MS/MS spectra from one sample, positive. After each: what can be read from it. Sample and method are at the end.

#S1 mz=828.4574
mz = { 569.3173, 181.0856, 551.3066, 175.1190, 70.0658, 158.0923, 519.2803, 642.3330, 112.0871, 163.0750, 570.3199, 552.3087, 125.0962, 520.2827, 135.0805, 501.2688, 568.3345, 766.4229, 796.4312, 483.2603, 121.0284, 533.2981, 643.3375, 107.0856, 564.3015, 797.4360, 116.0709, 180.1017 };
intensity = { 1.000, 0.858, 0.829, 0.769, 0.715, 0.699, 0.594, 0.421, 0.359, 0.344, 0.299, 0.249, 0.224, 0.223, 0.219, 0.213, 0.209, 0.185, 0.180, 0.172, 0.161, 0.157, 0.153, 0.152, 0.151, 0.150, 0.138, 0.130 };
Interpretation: Tentative composition C39H66N5O14+. This scan alone may not settle the call. RT 10.6 min.
Chance of each structure for C39H65N5O14 [M+H]+: 21,22-dihydroxyonnamide A3, C=C1CC(OC)(C(O)C(=O)NC2OCOC3C2OC(CC(O)CCCC(O)C(O)C=CC=CC(=O)NC(CCCNC(=N)N)C(=O)O)C(C)(C)C3OC)OC(C)C1C, p=0.34; other, p=0.66

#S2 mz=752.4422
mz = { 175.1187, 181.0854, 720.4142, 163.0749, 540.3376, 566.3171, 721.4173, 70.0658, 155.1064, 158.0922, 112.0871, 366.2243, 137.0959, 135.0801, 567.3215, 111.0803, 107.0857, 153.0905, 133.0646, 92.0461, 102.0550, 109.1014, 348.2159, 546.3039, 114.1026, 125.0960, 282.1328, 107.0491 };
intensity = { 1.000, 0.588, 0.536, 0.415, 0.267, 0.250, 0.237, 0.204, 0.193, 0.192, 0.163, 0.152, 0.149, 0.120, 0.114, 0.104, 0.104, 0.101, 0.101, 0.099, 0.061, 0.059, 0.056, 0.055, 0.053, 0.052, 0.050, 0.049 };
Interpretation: Small ions: 158.0922 C6H12N3O2+, 114.1026 C5H12N3+, 112.0871 C5H10N3+, 109.1014 C8H13+, 107.0857 C8H11+, 102.0550 C4H8NO2+, 70.0658 C4H8N+. Often a marker: 70.0658 (proline immonium); isomers are possible. Formula: undetermined. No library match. RT 10.6 min.

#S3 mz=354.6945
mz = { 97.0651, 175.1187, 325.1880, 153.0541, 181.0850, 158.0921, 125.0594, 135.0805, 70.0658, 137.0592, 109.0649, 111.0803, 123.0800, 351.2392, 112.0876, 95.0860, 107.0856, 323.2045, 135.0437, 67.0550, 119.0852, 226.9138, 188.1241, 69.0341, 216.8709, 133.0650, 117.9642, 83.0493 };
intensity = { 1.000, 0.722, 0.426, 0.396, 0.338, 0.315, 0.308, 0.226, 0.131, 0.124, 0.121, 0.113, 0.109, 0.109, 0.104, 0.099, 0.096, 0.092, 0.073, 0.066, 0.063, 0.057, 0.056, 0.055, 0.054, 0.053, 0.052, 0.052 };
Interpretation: Small ions: 119.0852 C9H11+, 109.0649 C7H9O+, 107.0856 C8H11+, 97.0651 C6H9O+, 95.0860 C7H11+, 70.0658 C4H8N+, 69.0341 C4H5O+, 67.0550 C5H7+. Formula: undetermined. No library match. RT 10.4 min.

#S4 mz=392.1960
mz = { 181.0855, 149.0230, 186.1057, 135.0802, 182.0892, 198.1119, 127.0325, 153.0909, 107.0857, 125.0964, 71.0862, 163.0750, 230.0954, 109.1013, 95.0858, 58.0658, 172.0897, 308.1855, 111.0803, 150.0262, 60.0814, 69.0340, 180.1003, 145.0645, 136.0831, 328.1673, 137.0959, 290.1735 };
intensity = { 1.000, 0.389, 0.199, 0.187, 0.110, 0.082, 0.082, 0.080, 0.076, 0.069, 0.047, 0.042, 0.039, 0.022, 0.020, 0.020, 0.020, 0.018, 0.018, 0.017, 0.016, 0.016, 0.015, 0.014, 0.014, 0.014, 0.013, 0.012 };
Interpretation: Small ions: 125.0964 C8H13O+, 107.0857 C8H11+. Formula: undetermined. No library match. RT 10.5 min.

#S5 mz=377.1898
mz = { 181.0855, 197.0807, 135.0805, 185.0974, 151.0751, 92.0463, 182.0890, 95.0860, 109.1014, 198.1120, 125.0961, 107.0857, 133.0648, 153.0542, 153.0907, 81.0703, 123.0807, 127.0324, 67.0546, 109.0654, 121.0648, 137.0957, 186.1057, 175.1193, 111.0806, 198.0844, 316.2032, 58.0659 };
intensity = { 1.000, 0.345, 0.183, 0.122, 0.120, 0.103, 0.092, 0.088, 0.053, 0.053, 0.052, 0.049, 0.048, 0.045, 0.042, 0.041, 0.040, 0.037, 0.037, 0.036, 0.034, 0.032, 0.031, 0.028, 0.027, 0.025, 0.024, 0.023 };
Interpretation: Small ions: 109.1014 C8H13+, 95.0860 C7H11+. Formula: undetermined. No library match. RT 10.6 min.

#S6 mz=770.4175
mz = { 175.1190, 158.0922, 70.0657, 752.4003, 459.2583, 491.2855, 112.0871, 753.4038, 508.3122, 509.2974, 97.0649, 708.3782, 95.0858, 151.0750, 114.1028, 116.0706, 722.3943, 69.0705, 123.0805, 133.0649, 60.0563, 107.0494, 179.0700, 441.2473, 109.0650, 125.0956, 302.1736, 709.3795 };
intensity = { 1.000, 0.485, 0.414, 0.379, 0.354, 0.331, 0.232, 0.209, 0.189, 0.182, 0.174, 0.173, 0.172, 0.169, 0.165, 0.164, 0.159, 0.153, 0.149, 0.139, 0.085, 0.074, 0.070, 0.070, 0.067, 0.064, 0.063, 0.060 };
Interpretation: C36H60N5O13+; most likely C36H59N5O13 as [M+H]+. No structure assigned. RT 10.4 min.

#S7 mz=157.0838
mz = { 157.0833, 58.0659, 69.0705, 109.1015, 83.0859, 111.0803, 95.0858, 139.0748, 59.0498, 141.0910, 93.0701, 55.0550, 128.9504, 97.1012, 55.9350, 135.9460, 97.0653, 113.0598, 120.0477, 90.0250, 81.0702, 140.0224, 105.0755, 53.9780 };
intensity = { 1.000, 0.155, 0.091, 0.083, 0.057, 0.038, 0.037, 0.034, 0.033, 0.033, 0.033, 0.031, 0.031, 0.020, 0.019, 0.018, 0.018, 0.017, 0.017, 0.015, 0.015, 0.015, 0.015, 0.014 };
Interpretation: Mass differences fit H2O to 139.0748. Small ions: 113.0598 C6H9O2+, 59.0498 C3H7O+. Formula: undetermined. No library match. RT 10.4 min.

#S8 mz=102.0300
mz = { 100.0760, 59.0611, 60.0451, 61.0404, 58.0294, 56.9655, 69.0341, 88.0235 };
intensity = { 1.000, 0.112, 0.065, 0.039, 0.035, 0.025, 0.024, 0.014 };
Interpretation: Formula: undetermined. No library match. RT 10.2 min.

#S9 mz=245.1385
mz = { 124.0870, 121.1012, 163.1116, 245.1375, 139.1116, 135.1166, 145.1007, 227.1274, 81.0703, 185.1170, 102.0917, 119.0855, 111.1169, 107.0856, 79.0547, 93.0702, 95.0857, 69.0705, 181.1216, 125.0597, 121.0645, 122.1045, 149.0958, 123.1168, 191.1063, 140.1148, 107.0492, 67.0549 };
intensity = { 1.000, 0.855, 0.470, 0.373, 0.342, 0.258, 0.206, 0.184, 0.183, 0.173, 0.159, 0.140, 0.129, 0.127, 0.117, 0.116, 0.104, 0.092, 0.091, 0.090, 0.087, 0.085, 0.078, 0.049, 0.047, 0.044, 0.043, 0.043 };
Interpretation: C12H21O5+; most likely C12H20O5 as [M+H]+. No structure assigned. RT 10.1 min.
Chance of each structure for C12H20O5 [M+H]+: Pandangolide 1a, CC1CCCCCC(O)C(=O)C(O)CC(=O)O1, p=0.05; 6-[5-(carboxymethyl)oxolan-2-yl]hexanoic acid, O=C(O)CCCCCC1CCC(CC(=O)O)O1, p=0.05; O=C(O)CCCCCCCC1OC(=O)CC1O, p=0.03; other, p=0.87

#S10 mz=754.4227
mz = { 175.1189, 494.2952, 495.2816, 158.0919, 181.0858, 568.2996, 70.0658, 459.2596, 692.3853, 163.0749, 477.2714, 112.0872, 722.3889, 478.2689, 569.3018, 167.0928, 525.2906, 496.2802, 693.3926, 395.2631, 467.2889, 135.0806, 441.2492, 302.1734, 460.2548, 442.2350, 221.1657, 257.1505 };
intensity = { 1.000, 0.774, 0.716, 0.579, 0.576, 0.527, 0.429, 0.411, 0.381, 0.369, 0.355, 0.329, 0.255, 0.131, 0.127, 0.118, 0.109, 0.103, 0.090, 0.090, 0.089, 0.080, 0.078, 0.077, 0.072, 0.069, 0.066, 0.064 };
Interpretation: Small ions: 135.0806 C9H11O+, 112.0872 C5H10N3+, 70.0658 C4H8N+. Often a marker: 70.0658 (proline immonium); isomers are possible. Formula: undetermined. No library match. RT 10.3 min.

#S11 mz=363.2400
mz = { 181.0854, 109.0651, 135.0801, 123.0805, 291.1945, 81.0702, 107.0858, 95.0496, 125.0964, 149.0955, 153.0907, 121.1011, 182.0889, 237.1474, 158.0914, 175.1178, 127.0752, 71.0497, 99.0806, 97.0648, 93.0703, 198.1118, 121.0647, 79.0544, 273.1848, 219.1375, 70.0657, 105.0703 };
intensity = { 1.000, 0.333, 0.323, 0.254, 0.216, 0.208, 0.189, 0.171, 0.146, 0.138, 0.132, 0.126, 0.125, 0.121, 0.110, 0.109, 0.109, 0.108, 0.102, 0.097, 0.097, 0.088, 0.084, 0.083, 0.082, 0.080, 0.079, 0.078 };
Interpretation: Small ions: 125.0964 C8H13O+, 121.1011 C9H13+, 109.0651 C7H9O+, 107.0858 C8H11+, 99.0806 C6H11O+, 95.0496 C6H7O+, 81.0702 C6H9+, 71.0497 C4H7O+. Formula: undetermined. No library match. RT 10.3 min.

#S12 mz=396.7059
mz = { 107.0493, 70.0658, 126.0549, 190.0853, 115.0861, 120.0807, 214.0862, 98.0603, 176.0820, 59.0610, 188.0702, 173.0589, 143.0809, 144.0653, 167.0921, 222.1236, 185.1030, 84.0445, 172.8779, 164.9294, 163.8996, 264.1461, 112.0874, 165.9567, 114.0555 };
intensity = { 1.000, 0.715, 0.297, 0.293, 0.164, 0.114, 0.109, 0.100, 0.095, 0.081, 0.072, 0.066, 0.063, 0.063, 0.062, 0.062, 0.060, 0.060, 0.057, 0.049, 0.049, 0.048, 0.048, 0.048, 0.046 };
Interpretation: Small ions: 144.0653 C6H10NO3+, 120.0807 C8H10N+, 107.0493 C7H7O+, 98.0603 C5H8NO+, 84.0445 C4H6NO+, 70.0658 C4H8N+, 59.0610 C2H7N2+. Often a marker: 70.0658 (proline immonium); isomers are possible. Formula: undetermined. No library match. RT 10.2 min.

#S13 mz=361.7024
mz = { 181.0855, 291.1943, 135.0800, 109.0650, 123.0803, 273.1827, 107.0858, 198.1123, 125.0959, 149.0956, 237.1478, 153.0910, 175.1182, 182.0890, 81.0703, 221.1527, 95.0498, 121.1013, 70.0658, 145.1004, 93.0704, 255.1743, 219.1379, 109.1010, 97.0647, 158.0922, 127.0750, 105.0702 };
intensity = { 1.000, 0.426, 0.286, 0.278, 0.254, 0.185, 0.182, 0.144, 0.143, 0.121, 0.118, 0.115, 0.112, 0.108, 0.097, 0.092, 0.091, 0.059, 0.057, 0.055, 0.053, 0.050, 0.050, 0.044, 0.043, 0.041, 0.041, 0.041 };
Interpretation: Small ions: 121.1013 C9H13+, 109.0650 C7H9O+, 107.0858 C8H11+, 95.0498 C6H7O+, 93.0704 C7H9+, 81.0703 C6H9+, 70.0658 C4H8N+. Formula: undetermined. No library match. RT 10.3 min.

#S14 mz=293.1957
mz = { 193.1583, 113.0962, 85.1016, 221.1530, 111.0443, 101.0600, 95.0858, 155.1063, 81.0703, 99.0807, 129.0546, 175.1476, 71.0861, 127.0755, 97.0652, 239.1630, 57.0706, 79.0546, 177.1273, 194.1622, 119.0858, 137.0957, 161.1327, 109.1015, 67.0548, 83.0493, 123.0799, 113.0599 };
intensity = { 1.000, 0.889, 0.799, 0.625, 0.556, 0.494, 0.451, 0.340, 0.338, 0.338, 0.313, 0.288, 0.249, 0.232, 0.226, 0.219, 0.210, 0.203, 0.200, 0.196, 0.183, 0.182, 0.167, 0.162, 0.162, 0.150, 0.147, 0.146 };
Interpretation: Tentative composition C14H29O6+. RT 10.6 min.

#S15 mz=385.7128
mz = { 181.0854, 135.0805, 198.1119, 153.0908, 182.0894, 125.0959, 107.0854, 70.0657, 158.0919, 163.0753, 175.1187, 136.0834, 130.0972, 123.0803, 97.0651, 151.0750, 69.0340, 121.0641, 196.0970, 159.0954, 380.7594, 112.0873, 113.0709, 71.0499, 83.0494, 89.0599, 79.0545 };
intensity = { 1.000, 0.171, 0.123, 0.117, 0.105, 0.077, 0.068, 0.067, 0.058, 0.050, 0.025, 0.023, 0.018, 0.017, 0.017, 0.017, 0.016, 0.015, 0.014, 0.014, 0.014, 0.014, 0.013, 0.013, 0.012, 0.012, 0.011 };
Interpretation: Small ions: 107.0854 C8H11+, 70.0657 C4H8N+. Formula: undetermined. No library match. RT 10.5 min.

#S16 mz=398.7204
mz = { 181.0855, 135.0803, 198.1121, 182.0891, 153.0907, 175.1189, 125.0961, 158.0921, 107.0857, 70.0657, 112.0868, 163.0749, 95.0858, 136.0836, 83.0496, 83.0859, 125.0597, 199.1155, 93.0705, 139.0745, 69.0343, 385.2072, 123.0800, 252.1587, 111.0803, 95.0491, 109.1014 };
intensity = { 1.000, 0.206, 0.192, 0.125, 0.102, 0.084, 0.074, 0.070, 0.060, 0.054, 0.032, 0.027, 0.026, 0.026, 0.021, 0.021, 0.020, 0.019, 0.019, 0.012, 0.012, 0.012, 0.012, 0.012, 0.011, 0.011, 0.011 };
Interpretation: Small ions: 158.0921 C6H12N3O2+, 107.0857 C8H11+, 70.0657 C4H8N+. Formula: undetermined. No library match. RT 10.6 min.

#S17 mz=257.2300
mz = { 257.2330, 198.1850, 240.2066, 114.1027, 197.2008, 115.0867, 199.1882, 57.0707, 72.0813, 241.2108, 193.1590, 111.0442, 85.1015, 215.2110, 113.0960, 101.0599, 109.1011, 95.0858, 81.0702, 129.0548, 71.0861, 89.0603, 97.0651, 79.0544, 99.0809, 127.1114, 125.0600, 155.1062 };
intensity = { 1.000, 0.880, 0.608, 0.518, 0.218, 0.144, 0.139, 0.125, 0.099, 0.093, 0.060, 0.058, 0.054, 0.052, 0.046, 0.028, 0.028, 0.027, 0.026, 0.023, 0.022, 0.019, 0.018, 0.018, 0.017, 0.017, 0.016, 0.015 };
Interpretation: Small ions: 85.1015 C6H13+, 57.0707 C4H9+. Formula: undetermined. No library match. RT 10.4 min.

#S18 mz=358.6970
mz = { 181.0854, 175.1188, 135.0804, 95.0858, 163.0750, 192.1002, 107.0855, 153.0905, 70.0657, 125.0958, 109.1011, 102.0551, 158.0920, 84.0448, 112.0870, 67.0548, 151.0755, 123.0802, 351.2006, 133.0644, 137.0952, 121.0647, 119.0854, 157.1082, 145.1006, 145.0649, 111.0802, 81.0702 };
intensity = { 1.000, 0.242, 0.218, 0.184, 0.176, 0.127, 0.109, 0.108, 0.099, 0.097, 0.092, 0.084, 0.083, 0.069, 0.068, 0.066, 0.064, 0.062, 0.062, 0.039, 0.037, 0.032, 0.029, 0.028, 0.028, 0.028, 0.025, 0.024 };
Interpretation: Small ions: 112.0870 C5H10N3+, 109.1011 C8H13+, 107.0855 C8H11+, 102.0551 C4H8NO2+, 95.0858 C7H11+, 84.0448 C4H6NO+, 70.0657 C4H8N+, 67.0548 C5H7+. Formula: undetermined. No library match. RT 10.5 min.

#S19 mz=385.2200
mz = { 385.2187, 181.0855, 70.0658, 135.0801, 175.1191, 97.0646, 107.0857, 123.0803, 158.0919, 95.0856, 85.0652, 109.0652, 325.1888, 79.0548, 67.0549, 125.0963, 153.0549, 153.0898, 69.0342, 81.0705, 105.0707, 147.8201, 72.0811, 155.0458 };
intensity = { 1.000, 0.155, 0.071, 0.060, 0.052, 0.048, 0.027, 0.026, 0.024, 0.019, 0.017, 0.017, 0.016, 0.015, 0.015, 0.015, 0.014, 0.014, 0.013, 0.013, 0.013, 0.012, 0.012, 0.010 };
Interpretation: Small ions: 125.0963 C8H13O+, 109.0652 C7H9O+, 107.0857 C8H11+, 95.0856 C7H11+, 85.0652 C5H9O+, 79.0548 C6H7+, 70.0658 C4H8N+, 67.0549 C5H7+. Often a marker: 70.0658 (proline immonium); isomers are possible. Formula: undetermined. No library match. RT 10.4 min.

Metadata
MS platform: Q Exactive
Preparation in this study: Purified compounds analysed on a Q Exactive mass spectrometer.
Method: Q Exactive
Run type: standard
Dataset: Theonella swinhoei standards
Accession: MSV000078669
